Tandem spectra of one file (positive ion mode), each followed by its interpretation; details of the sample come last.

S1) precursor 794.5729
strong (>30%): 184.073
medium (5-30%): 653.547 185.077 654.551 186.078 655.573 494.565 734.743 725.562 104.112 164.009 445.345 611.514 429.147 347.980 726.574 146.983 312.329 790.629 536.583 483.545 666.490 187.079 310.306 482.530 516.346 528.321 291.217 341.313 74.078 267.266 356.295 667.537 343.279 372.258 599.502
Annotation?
Ion formula probably C45H81NO8P+. Retention time: 555 s.

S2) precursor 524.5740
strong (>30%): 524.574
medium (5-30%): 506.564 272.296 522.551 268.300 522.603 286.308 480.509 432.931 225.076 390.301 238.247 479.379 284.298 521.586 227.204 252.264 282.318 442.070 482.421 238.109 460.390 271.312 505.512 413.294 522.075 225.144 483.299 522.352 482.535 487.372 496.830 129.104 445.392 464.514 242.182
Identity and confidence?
Precursor loses H2O to 506.564. Ion formula probably C35H74NO+. This scan alone may not settle the call. Much of the strong signal is not assigned to this ion. Retention time: 556 s.

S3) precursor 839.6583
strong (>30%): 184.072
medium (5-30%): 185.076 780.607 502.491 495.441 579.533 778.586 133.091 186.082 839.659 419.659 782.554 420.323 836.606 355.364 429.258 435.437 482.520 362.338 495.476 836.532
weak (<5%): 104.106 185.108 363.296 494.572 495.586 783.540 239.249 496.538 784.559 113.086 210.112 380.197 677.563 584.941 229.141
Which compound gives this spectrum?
A weak lead: PC O-40:5, C48H88NO7P, [M+NH4]+. This scan alone may not settle the call. Retention time: 557 s.

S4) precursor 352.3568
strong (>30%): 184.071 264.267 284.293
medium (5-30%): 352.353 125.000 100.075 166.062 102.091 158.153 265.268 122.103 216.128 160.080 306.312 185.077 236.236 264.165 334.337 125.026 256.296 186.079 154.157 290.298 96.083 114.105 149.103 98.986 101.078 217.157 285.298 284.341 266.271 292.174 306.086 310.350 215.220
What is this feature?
Precursor loses C5H8 to 284.293. Retention time: 564 s.

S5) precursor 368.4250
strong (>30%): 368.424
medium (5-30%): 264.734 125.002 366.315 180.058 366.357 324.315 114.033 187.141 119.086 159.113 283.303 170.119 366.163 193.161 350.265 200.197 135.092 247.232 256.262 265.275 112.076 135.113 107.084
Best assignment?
Ion formula probably C25H54N+. Much of the strong signal is not assigned to this ion. Retention time: 566 s.

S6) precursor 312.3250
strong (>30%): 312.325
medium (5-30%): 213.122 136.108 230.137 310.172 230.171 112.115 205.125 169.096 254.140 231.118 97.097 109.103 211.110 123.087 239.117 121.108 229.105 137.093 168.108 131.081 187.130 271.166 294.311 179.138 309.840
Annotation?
Ion formula probably C20H42NO+. This scan alone may not settle the call. Much of the strong signal is not assigned to this ion. Retention time: 577 s.

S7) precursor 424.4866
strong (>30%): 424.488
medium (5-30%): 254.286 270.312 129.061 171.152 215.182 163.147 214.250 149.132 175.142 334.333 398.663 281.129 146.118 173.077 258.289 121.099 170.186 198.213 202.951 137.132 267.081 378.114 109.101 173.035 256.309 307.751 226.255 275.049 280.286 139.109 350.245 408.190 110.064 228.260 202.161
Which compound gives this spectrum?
Ion formula probably C29H62N+. This scan alone may not settle the call. Retention time: 581 s.

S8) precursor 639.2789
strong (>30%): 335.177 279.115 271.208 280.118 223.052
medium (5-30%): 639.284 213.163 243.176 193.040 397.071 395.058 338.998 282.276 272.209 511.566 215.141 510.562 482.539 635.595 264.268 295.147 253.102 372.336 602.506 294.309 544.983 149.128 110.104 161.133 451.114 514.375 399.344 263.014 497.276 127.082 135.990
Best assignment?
By mass alone: 161.133 C12H17+, 149.128 C6H17N2O2+. Retention time: 607 s.

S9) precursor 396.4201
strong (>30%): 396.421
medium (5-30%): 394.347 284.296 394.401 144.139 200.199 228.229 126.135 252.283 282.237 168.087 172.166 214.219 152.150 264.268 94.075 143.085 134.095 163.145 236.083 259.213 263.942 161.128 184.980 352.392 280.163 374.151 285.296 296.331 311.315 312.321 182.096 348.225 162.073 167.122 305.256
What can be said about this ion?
Ion formula probably C26H54NO+. Retention time: 608 s.

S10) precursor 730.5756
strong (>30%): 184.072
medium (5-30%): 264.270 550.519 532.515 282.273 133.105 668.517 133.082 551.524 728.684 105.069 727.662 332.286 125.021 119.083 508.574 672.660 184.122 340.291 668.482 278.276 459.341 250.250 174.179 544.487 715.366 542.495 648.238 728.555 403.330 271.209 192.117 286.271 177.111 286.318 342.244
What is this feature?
Ion formula probably C41H81NO7P+. Retention time: 610 s.

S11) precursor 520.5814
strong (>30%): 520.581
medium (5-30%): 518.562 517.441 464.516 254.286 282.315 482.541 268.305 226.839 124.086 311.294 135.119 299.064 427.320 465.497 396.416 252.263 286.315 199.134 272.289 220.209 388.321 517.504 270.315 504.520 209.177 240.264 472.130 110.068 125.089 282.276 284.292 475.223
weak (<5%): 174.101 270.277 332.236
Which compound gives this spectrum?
Ion formula probably C36H74N+. Retention time: 612 s.

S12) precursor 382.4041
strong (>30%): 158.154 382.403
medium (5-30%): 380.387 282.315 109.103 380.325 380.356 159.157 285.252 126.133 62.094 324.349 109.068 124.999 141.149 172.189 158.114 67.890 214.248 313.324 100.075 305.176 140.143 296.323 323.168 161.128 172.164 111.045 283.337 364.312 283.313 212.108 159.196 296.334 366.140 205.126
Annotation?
Ion formula probably C25H52NO+. Retention time: 616 s.

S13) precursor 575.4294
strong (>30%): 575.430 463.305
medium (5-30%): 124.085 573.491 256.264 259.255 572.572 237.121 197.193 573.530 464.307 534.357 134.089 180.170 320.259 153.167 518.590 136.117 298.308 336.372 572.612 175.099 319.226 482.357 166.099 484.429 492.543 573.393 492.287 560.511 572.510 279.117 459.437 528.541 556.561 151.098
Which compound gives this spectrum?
Ion formula probably C33H60NaO6+. Another ion of the same compound would help confirm this. Retention time: 622 s.

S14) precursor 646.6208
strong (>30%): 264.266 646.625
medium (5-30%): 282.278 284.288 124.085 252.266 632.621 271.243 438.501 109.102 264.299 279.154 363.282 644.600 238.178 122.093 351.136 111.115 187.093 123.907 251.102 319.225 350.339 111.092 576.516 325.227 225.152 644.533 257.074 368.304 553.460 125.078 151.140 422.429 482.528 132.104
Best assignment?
By mass alone: 111.092 C6H11N2+, 109.102 C8H13+. Retention time: 639 s.

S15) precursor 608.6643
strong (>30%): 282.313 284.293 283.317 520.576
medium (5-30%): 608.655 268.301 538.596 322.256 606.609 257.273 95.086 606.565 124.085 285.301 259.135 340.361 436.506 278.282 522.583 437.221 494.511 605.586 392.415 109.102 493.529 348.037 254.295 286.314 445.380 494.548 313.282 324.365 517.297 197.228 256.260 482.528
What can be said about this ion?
By mass alone: 95.086 C7H11+. Retention time: 641 s.

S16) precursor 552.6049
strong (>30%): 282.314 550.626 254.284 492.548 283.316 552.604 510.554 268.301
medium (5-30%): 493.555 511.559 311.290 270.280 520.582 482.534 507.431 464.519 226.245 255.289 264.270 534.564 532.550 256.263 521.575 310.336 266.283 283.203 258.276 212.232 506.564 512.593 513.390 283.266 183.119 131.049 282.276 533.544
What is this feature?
Precursor loses C2H6O to 506.564. Ion formula probably C37H78NO+. This scan alone may not settle the call. Retention time: 641 s.

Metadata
Study organism: Pseudomonas aeruginosa group
MS platform: maXis
This injection: setting: pH 5.5; material: sputum culture in artificial CF medium
Study: WinCF pH Experiments
Keywords: cystic fibrosis
Accession: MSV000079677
